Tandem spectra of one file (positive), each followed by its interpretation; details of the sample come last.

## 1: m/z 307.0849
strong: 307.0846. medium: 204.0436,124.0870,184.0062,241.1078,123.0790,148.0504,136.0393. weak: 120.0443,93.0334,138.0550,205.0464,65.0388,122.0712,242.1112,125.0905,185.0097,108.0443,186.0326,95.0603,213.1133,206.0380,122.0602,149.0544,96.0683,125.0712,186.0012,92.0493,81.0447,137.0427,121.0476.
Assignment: [M+H]+ of C13H14N4O3S, probably Cc1cc(C)nc(NS(=O)(=O)c2ccc(NC=O)cc2)n1. It comes off at 1.8 min.
Annotated peaks: 65.0388 C5H5+; 93.0334 C6H5O+; 108.0443 C6H6NO+ loss of C7H9N3O2S; 120.0443 C7H6NO+ (piece *c1ccc(NC=O)cc1); 122.0712 C6H8N3+ (piece *Nc1nc(C)cc(C)n1); 123.0790 C6H9N3+•; 124.0870 C6H10N3+ (piece *Nc1nc(C)cc(C)n1); 136.0393 C7H6NO2+ loss of C6H9N3OS; 138.0550 C7H8NO2+ loss of C6H7N3OS; 148.0504 C7H6N3O+ loss of C6H9NO2S; 184.0062 C7H6NO3S+ (piece *S(=O)(=O)c1ccc(NC=O)cc1); 204.0436 C6H10N3O3S+ loss of C7H5N; 241.1078 C13H13N4O+ loss of H2O2S; 307.0846 C13H15N4O3S+ (precursor)
Structure candidates for C13H14N4O3S [M+H]+, most likely first: Cc1cc(C)nc(NS(=O)(=O)c2ccc(NC=O)cc2)n1 0.73; none of these 0.27

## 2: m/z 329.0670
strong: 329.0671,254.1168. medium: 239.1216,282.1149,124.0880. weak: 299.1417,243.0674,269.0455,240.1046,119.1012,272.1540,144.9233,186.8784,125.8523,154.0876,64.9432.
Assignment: Ion formula C13H14N4NaO3S+; adduct and structure open. Another ion of the same compound would help confirm this. It comes off at 1.8 min.

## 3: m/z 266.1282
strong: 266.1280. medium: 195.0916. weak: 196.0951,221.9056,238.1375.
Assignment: C16H16N3O+; most likely C16H15N3O as [M+H]+. No structure assigned. It comes off at 1.8 min.
Annotated peaks: 195.0916 C13H11N2+ loss of C3H5NO; 266.1280 C16H16N3O+ (precursor)

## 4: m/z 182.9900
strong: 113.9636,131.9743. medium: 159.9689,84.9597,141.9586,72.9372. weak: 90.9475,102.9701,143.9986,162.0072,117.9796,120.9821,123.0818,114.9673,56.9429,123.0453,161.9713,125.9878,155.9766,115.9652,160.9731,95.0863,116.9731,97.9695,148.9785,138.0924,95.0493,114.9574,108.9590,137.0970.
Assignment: Likely inorganic or metal-containing ion. It comes off at 1.9 min.

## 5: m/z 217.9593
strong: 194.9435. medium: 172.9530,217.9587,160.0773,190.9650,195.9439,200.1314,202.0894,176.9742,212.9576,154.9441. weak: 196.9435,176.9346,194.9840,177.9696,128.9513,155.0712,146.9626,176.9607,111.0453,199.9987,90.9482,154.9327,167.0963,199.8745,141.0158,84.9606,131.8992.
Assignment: Likely inorganic or metal-containing ion. It comes off at 1.9 min.

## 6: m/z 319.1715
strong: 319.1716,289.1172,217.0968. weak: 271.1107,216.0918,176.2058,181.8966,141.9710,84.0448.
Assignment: Ion formula C13H28NaO7+; adduct and structure open. Another ion of the same compound would help confirm this. Much of the strong signal is not assigned to this ion. It comes off at 1.9 min.

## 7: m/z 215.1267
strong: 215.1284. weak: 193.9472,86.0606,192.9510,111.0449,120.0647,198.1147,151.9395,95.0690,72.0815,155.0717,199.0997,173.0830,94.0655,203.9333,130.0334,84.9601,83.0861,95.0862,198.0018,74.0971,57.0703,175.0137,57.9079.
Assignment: Fragments with one fitting formula: 111.0449 C6H7O2+, 95.0862 C7H11+, 94.0655 C6H8N+, 83.0861 C6H11+, 74.0971 C4H12N+, 72.0815 C4H10N+, 57.0703 C4H9+. No formula scored well. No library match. It comes off at 1.9 min.

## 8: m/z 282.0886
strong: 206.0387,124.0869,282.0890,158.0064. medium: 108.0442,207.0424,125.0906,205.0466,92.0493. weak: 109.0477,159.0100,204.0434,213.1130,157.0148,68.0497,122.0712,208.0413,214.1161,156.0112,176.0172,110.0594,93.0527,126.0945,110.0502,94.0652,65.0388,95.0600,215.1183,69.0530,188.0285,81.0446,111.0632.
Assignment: Fragments with one fitting formula: 92.0493 C6H6N+, 68.0497 C4H6N+. No formula scored well. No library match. It comes off at 1.9 min.

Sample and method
Sample origin: Homo sapiens
Mass spectrometer: Q Exactive
Study design: Untargeted metabolomics of human plasma and stool samples to study the effect of sleep and circadian disruption. Runs include plasma and stool samples plus solvent blanks, methanol QC and standard mix runs.
Preparation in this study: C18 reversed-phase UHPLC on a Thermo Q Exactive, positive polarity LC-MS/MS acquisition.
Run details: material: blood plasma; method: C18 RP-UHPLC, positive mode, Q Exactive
Data set: ONR HumanStudy
